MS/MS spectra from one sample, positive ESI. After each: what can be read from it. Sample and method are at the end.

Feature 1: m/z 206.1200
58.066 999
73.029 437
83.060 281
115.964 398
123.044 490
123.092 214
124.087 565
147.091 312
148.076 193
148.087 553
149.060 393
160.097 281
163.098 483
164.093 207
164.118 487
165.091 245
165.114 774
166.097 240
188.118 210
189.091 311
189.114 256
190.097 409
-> By mass alone: 73.029 C3H5O2+, 58.066 C3H8N+. tR 11.7 min.

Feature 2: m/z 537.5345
281.295 214 "C18H37N2+"
282.278 999 "C18H36NO+"
299.305 180 "C18H39N2O+"
423.785 52
519.326 55
-> Likely N-[2-(hexadecanoylamino)ethyl]hexadecanamide, CCCCCCCCCCCCCCCC(=O)NCCNC(=O)CCCCCCCCCCCCCCC or a close isomer (C34H68N2O2, [M+H]+). Class: Fatty Acyls. (p = 0.72). tR 11.5 min.
Chance of each structure for C34H68N2O2 [M+H]+: N-[2-(hexadecanoylamino)ethyl]hexadecanamide, CCCCCCCCCCCCCCCC(=O)NCCNC(=O)CCCCCCCCCCCCCCC (0.72); 2-hexyl-N-[2-(2-hexyldecanoylamino)ethyl]decanamide, CCCCCCCCC(CCCCCC)C(=O)NCCNC(=O)C(CCCCCC)CCCCCCCC (0.04); other (0.24)

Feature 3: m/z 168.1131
59.061 513 "C2H7N2+"
68.050 245 "C4H6N+"
83.060 163 "C4H7N2+ loss of C4H7NO"
84.056 141 "C3H6N3+ loss of C5H8O"
86.060 392 "C4H8NO+ loss of C4H6N2"
97.076 130 "C5H9N2+ loss of C3H5NO"
109.076 538 "C6H9N2+ loss of C2H5NO"
110.060 287 "C6H8NO+ loss of C2H6N2"
124.087 145 "C6H10N3+ loss of C2H4O"
125.071 148 "C6H9N2O+ loss of C2H5N"
125.082 999
125.090 319
125.107 184 "C7H13N2+ loss of HNCO"
126.066 491 "C5H8N3O+ loss of C3H6"
126.077 628
126.086 155
126.102 557 "C6H12N3+ loss of C2H2O"
127.051 134
127.061 137
127.087 260 "C6H11N2O+ loss of C2H3N"
150.102 145 "C8H12N3+ loss of H2O"
168.112 631 "C8H14N3O+ precursor"
-> Ion formula C8H14N3O+; adduct and structure open. (p = 0.96). tR 11.7 min.

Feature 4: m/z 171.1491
62.982 53
72.045 427 "C3H6NO+ loss of C6H13N"
74.062 53
83.086 71 "C6H11+ loss of C3H8N2O"
89.071 560 "C3H9N2O+ loss of C6H10"
171.149 999 "C9H19N2O+ precursor"
-> Tentatively 3-Cyclohexyl-1,1-dimethylurea, CN(C)C(=O)NC1CCCCC1 or a related isomer (C9H18N2O, [M+H]+). (p = 0.57). tR 11.6 min.
Chance of each structure for C9H18N2O [M+H]+: 3-Cyclohexyl-1,1-dimethylurea, CN(C)C(=O)NC1CCCCC1 (0.33); other (0.67)

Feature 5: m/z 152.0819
56.050 102 "C3H6N+ loss of C4H4N2O"
68.050 105 "C4H6N+ loss of C3H4N2O"
69.045 357 "C3H5N2+ loss of C4H5NO"
70.065 120 "C4H8N+ loss of C3H2N2O"
81.045 125 "C4H5N2+ loss of C3H5NO"
83.060 253 "C4H7N2+ loss of C3H3NO"
84.056 96 "C3H6N3+ loss of C4H4O"
88.004 237
95.060 139 "C5H7N2+ loss of C2H3NO"
97.010 227
97.076 350 "C5H9N2+ loss of C2HNO"
109.076 250 "C6H9N2+ loss of HNCO"
110.071 999 "C5H8N3+ loss of C2H2O"
111.079 660
111.092 322
112.087 484
122.071 426 "C6H8N3+ loss of CH2O"
124.087 280 "C6H10N3+ loss of CO"
134.072 114 "C7H8N3+ loss of H2O"
136.087 107
150.103 334
152.082 418 "C7H10N3O+ precursor"
-> Likely formula C7H9N3O ([M+H]+, ion C7H10N3O+). (p = 0.78). tR 11.7 min.

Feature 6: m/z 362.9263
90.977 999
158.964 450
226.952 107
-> Reads as salt cluster ion (C5H5O10Na6+). (p = 0.94). tR 11.8 min.

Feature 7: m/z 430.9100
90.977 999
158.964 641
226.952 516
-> Likely inorganic or metal-containing ion. (p = 0.80). tR 11.8 min.

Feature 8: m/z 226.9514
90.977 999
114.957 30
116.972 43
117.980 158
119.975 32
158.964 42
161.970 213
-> Likely inorganic or metal-containing ion. (p = 0.80). tR 11.6 min.

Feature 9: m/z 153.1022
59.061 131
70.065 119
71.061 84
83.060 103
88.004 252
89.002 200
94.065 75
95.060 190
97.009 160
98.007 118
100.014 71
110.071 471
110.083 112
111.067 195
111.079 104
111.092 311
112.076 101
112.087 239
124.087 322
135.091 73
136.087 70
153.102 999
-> Ion formula probably C8H13N2O+. tR 11.7 min.

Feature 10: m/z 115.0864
56.050 261 "C3H6N+ loss of C2H5NO"
57.034 49 "C3H5O+ loss of C2H6N2"
58.066 54 "C3H8N+ loss of C2H3NO"
59.061 666 "C2H7N2+ loss of C3H4O"
60.045 68 "C2H6NO+ loss of C3H5N"
70.065 149 "C4H8N+ loss of CH3NO"
72.081 52 "C4H10N+ loss of HNCO"
73.076 999 "C3H9N2+ loss of C2H2O"
74.060 128 "C3H8NO+ loss of C2H3N"
74.097 267
115.087 125 "C5H11N2O+ precursor"
-> Likely formula C5H10N2O ([M+H]+, ion C5H11N2O+). (p = 0.89). tR 11.7 min.
Chance of each structure for C5H10N2O [M+H]+: N-(1-aminopropylidene)acetamide, CCC(N)=NC(C)=O (0.06); N-ethanimidoyl-N-methylacetamide, CC(=N)N(C)C(C)=O (0.05); other (0.89)

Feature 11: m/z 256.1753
89.060 999 "C4H9O2+"
107.070 36
133.086 591 "C6H13O3+"
151.096 39
177.112 76 "C8H17O4+ loss of C2H9NO2"
195.123 39
239.149 491 "C10H23O6+ loss of NH3"
-> Likely pentaethylene glycol, OCCOCCOCCOCCOCCO or a close isomer (C10H22O6, [M+NH4]+). (p = 0.75). tR 11.7 min.
Chance of each structure for C10H22O6 [M+NH4]+: pentaethylene glycol, OCCOCCOCCOCCOCCO (0.46); other (0.54)

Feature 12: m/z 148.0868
64.928 74
65.026 58
66.034 258 "C4H4N+ loss of C4H6N2"
67.029 999 "C3H3N2+ loss of C5H7N"
105.045 39
106.040 52 "C5H4N3+ loss of C3H6"
107.060 440 "C6H7N2+ loss of C2H3N"
108.056 34
108.069 125 "C6H8N2+•"
109.076 43 "C6H9N2+ loss of C2HN"
123.964 331
148.087 556 "C8H10N3+ precursor"
-> Ion formula probably C8H10N3+. (p = 0.60). tR 11.6 min.

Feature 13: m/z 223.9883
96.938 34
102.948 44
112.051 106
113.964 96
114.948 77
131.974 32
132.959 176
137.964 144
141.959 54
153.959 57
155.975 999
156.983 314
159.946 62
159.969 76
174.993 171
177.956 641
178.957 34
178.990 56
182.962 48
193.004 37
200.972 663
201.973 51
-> Likely inorganic or metal-containing ion. (p = 0.80). tR 11.8 min.

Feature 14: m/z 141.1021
56.050 46 "C3H6N+ loss of C4H7NO"
58.029 117 "C2H4NO+ loss of C5H9N"
58.066 202 "C3H8N+ loss of C4H5NO"
59.061 549 "C2H7N2+ loss of C5H6O"
60.045 118 "C2H6NO+ loss of C5H7N"
70.065 85 "C4H8N+ loss of C3H5NO"
82.065 270 "C5H8N+ loss of C2H5NO"
83.049 155 "C5H7O+ loss of C2H6N2"
85.076 105 "C4H9N2+ loss of C3H4O"
95.061 48 "C5H7N2+ loss of C2H6O"
98.071 812
98.097 150 "C6H12N+ loss of HNCO"
99.055 347 "C4H7N2O+ loss of C3H6"
99.092 999 "C5H11N2+ loss of C2H2O"
100.076 183 "C5H10NO+ loss of C2H3N"
100.112 45
101.071 82 "C4H9N2O+ loss of C3H4"
112.087 92
116.972 263
118.967 140
122.071 479
141.102 802 "C7H13N2O+ precursor"
-> Likely formula C7H12N2O ([M+H]+, ion C7H13N2O+). (p = 0.86). tR 11.7 min.

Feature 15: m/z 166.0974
81.045 48 "C4H5N2+ loss of C4H7NO"
83.061 119 "C4H7N2+ loss of C4H5NO"
95.060 62 "C5H7N2+ loss of C3H5NO"
107.061 43 "C6H7N2+ loss of C2H5NO"
122.071 999 "C6H8N3+ loss of C2H4O"
123.075 102
124.087 702 "C6H10N3+ loss of C2H2O"
125.082 320
138.103 48 "C7H12N3+ loss of CO"
148.087 61 "C8H10N3+ loss of H2O"
166.097 246 "C8H12N3O+ precursor"
-> Likely formula C8H11N3O ([M+H]+, ion C8H12N3O+). (p = 0.89). tR 11.6 min.
Chance of each structure for C8H11N3O [M+H]+: N-[(2-methylpyrimidin-4-yl)methyl]acetamide, CC(=O)NCc1ccnc(C)n1 (0.05); CC(=O)Cc1cnc(C)nc1N (in silico) (0.05); Cc1ncc(CCC=O)c(N)n1 (in silico) (0.03); other (0.87)

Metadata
Source: Homo sapiens
Acquired on: Q Exactive
Preparation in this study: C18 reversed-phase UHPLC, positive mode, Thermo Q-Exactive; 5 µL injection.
Time: waking
Method: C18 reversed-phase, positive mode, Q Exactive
Title: SEED - - part 1 Jan 2018
